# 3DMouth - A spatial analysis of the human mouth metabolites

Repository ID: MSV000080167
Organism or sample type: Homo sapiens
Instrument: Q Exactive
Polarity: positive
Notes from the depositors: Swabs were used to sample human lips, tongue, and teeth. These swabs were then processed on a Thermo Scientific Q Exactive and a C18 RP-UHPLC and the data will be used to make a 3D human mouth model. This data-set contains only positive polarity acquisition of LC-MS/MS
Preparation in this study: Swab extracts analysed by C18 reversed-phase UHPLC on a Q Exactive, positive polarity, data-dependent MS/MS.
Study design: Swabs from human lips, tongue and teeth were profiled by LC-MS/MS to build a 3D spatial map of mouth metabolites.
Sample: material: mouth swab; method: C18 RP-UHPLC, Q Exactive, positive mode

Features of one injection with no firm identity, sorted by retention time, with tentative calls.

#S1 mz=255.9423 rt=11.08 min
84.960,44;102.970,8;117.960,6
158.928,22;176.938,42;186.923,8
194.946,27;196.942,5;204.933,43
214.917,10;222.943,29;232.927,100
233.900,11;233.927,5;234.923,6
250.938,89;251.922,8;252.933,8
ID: Likely inorganic or metal-containing ion.

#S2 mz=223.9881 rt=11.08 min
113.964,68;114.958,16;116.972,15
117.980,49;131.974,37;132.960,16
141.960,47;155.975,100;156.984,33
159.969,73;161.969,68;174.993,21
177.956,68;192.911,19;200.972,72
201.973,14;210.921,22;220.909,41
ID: Likely inorganic or metal-containing ion.

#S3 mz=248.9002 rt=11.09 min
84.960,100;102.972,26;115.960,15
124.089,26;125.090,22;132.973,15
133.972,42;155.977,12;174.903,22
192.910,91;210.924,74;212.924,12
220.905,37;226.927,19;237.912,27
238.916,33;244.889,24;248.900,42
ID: Likely inorganic or metal-containing ion.
